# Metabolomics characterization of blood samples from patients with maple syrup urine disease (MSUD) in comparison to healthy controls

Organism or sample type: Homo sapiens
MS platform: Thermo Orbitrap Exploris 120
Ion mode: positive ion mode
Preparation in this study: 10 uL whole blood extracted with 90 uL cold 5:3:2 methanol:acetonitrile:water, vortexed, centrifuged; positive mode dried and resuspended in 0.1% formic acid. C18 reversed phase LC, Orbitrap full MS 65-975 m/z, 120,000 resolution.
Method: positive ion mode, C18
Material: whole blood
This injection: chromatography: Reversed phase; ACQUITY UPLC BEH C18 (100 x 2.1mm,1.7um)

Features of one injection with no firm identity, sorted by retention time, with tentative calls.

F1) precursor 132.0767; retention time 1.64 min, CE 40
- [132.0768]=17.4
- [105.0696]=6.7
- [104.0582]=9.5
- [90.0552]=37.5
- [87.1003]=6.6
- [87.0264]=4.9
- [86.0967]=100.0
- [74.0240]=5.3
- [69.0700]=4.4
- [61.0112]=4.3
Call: The ion is C4H10N3O2+. Some main peaks are unassigned, so the spectrum may be mixed. The spectrum may be mixed.

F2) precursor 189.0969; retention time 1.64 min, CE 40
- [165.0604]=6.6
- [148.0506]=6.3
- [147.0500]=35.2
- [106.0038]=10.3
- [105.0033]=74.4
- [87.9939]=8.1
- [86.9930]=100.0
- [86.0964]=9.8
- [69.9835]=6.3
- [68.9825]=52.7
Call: Losses from the precursor: C3H6 to 147.0500.

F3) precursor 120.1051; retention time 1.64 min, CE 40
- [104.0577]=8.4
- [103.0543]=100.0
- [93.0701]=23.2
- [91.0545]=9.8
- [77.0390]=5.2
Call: No confident match or formula. The spectrum may be mixed.

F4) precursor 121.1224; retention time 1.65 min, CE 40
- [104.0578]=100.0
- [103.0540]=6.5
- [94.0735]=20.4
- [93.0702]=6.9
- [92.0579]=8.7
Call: No annotation. The spectrum may be mixed.

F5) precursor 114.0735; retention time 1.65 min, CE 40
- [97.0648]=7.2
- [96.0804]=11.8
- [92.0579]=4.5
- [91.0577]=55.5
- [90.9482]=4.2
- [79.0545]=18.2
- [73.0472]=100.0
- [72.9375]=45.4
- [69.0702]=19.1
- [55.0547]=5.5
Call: No annotation.

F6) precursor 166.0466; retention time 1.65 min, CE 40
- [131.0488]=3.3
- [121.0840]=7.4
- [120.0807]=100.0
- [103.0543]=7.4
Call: Fragments with one fitting formula: 103.0543 C8H7+. The spectrum may be mixed.

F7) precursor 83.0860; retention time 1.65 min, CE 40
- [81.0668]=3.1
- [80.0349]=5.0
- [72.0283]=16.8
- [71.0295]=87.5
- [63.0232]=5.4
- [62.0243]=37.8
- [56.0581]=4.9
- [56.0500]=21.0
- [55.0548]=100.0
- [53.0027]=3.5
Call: Losses from the precursor: C2H4 to 55.0548. Fragments with one fitting formula: 55.0548 C4H7+. The spectrum may be mixed.

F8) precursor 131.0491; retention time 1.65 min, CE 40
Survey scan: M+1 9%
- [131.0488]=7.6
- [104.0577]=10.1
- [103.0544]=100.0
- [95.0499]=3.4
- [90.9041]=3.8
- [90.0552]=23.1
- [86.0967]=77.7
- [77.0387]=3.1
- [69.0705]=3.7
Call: Losses from the precursor: CO to 103.0544. Fragments with one fitting formula: 103.0544 C8H7+.

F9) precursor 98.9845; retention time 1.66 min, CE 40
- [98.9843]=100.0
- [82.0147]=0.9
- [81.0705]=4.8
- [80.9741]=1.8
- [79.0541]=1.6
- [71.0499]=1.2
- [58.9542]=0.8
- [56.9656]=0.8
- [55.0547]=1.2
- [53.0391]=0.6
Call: Losses from the precursor: H2O to 80.9741.

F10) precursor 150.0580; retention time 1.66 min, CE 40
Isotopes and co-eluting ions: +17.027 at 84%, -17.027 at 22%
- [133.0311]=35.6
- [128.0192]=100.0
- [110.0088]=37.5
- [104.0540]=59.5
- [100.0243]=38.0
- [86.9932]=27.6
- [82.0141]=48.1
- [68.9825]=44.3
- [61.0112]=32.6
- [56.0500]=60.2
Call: The ion is C5H12NO2S+. Some main peaks are unassigned, so the spectrum may be mixed.

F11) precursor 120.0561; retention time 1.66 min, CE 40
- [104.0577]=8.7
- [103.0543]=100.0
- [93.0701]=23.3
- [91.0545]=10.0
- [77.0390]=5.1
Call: Fragments with one fitting formula: 103.0543 C8H7+, 91.0545 C7H7+, 77.0390 C6H5+. The spectrum may be mixed.

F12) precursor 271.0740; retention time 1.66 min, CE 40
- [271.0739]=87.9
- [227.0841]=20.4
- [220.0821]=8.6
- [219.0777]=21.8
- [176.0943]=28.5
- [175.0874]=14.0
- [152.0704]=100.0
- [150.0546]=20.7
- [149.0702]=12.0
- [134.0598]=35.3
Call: [M+H]+ of C11H14N2O4S; best candidate, uncertain: Cc1ncc(CO)c(C2NC(C(=O)O)CS2)c1O.
Possible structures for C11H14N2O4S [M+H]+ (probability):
  Cc1ncc(CO)c(C2NC(C(=O)O)CS2)c1O 0.55
  Cc1ncc(CO)c(C=NC(CS)C(=O)O)c1O (in silico) 0.07
  other 0.38
Peaks:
  271.0739 = precursor
  227.0841 = C10H15N2O2S+ (loss of CO2)
  176.0943 = C10H12N2O+•
  175.0874 = C10H11N2O+ (loss of CH4O3S)
  152.0704 = C8H10NO2+
  150.0546 = C8H8NO2+
  149.0702 = C8H9N2O+
  134.0598 = C8H8NO+

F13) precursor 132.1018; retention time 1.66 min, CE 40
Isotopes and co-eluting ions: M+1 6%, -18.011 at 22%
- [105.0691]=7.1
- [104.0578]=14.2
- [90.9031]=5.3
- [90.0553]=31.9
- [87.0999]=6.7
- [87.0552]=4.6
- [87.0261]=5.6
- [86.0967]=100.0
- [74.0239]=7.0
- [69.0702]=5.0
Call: Tentatively Leucine, CC(C)CC(N)C(=O)O or a related isomer (C6H13NO2, [M+H]+). Likely class: Carboxylic acids and derivatives.
Possible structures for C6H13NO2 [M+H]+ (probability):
  Leucine, CC(C)CC(N)C(=O)O 0.63
  Isoleucine, CCC(C)C(N)C(=O)O 0.05
  other 0.32
Peaks:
  90.0553 = C3H8NO2+ (loss of C3H6)
  86.0967 = C5H12N+ (loss of CH2O2)
  74.0239 = C2H4NO2+ (loss of C4H10)
  69.0702 = C5H9+ (loss of CH5NO2)

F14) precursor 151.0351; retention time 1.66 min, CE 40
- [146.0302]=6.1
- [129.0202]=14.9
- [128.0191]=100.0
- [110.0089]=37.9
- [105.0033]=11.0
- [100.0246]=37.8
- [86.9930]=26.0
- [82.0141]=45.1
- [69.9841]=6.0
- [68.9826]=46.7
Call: Reads as magnesium adduct ion (MgC5H7N2O2+).

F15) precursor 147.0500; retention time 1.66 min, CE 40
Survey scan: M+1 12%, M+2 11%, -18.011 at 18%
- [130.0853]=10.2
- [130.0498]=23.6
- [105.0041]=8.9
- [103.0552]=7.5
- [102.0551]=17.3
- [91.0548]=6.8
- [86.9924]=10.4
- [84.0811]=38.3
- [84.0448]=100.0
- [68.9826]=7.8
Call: No annotation.

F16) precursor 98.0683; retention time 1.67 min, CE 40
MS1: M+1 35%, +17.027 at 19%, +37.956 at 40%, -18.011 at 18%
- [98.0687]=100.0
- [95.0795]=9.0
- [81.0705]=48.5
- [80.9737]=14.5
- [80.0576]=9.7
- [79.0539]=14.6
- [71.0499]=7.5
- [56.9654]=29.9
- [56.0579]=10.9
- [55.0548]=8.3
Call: Tentative composition C6H9O+. The selected precursor is its M+1 isotope peak.

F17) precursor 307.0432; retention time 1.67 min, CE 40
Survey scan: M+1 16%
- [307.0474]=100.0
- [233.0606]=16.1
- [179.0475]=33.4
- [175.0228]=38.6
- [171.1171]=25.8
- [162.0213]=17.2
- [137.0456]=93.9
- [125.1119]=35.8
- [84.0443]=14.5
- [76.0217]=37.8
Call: Fragments with one fitting formula: 137.0456 C5H5N4O+, 84.0443 C4H6NO+. Commonly read as 84.0443 (glutamate or glutamine fragment), though other structures fit.

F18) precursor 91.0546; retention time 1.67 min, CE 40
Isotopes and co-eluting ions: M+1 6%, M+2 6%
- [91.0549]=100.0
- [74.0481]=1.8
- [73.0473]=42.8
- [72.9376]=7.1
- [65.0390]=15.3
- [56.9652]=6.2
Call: Reads as siloxane background ion.

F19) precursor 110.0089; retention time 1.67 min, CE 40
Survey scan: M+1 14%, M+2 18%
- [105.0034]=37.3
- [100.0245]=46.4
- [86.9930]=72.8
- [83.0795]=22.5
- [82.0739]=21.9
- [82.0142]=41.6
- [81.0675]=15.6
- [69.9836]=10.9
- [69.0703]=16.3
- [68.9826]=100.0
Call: Reads as magnesium adduct ion (MgC3H4NO2+).

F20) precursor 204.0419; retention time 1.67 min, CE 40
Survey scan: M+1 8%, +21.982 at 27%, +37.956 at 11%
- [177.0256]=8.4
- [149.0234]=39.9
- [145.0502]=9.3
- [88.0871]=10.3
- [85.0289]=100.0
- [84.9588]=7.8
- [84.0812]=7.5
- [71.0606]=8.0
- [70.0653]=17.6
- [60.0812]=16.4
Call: Likely Phenylalanine, NC(Cc1ccccc1)C(=O)O (C9H11NO2, [M+K]+). This ion alone may not settle the call.
Peaks:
  85.0289 = C4H5O2+
  84.0812 = C5H10N+
  70.0653 = C4H8N+

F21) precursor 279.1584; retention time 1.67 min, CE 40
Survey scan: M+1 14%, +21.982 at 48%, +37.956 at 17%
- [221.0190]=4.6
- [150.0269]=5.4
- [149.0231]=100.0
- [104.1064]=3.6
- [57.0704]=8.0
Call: Tentatively Dibutyl phthalate, CCCCOC(=O)c1ccccc1C(=O)OCCCC or a related isomer (C16H22O4, [M+H]+). Likely class: Benzene and substituted derivatives.
Possible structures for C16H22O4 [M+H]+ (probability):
  Dibutyl phthalate, CCCCOC(=O)c1ccccc1C(=O)OCCCC 0.68
  Diisobutyl phthalate, CC(C)COC(=O)c1ccccc1C(=O)OCC(C)C 0.09
  other 0.23
Peaks:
  149.0231 = C8H5O3+
  57.0704 = C4H9+

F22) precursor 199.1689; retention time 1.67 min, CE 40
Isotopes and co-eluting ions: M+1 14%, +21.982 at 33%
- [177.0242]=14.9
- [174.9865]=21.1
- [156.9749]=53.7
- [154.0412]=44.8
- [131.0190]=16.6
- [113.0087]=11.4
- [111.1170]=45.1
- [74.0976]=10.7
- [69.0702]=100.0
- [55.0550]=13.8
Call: C12H23O2+; most likely C12H22O2 as [M+H]+. No structure assigned. Some main peaks are unassigned, so the spectrum may be mixed.

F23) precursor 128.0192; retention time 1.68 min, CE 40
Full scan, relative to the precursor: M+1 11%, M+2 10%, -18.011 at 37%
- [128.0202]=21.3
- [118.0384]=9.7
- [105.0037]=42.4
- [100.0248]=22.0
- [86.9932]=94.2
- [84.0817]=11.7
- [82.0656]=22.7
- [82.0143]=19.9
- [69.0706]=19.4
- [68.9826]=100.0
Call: Reads as magnesium adduct ion (MgC3H6NO3+).

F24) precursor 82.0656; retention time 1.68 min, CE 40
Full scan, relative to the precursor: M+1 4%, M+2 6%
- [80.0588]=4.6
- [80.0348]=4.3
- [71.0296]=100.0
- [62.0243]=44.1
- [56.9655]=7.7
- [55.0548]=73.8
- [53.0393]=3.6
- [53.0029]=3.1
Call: Losses from the precursor: HCN to 55.0548. Fragments with one fitting formula: 55.0548 C4H7+.

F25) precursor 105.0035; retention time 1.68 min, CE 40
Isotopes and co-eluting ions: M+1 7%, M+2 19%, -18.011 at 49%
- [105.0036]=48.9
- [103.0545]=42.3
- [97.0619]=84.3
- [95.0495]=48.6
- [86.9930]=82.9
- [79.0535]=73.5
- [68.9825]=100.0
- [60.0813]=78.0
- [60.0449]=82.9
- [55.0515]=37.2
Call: Losses from the precursor: H2O to 86.9930, 2 H2O to 68.9825.

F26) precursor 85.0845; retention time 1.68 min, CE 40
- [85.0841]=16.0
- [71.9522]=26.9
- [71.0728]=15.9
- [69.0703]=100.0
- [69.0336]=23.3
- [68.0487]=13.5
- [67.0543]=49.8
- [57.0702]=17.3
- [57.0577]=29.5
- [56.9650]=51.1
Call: No annotation.

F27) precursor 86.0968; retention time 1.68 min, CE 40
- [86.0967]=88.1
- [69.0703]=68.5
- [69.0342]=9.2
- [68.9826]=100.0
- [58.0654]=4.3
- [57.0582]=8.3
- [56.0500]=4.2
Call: The ion is C5H12N+.

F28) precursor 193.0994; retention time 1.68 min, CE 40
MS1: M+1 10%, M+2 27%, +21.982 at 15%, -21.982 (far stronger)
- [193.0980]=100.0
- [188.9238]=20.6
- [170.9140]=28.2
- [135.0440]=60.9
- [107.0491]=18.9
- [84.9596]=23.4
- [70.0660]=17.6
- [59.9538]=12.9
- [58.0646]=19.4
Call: Fragments with one fitting formula: 58.0646 C3H8N+.

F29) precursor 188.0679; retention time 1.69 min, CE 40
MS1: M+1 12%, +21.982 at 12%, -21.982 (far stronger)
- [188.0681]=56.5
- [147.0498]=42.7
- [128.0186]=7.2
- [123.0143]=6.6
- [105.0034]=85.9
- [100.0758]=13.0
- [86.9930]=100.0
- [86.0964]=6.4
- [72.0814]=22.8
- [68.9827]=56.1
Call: The ion is C9H11NNaO2+. This ion alone may not settle the call. Some main peaks are unassigned, so the spectrum may be mixed.

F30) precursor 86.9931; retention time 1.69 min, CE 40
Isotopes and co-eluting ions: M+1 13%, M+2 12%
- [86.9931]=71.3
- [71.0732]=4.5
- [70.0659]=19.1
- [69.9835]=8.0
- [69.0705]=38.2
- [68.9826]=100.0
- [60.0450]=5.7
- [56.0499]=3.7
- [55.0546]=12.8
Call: Losses from the precursor: H2O to 68.9826.

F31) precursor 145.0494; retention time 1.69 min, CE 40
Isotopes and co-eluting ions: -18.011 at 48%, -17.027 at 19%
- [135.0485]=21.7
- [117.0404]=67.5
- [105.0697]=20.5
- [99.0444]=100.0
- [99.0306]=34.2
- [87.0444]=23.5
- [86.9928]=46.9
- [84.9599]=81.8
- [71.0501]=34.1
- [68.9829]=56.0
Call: The ion is C6H9O4+. Some main peaks are unassigned, so the spectrum may be mixed.

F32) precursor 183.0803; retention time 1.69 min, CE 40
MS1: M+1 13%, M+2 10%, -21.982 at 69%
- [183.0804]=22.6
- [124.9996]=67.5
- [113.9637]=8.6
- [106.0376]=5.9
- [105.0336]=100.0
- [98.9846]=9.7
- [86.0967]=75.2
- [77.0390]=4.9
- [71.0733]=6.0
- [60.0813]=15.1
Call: Losses from the precursor: C6H6 to 105.0336. Fragments with one fitting formula: 86.0967 C5H12N+, 60.0813 C3H10N+. Commonly read as 86.0967 (leucine or isoleucine immonium), though other structures fit.

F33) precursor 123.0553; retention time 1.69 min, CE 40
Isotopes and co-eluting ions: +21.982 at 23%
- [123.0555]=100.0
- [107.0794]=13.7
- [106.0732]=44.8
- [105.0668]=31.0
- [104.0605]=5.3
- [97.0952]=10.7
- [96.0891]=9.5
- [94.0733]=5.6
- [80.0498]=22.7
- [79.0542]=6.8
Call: The ion is C6H7N2O+.

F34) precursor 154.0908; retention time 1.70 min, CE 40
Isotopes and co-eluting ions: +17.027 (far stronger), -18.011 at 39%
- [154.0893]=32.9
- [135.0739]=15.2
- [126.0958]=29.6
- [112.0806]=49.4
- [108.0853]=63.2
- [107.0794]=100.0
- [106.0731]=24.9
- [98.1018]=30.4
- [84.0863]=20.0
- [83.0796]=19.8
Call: Losses from the precursor: CO to 126.0958, C2H2O to 112.0806, CH2O2 to 108.0853.
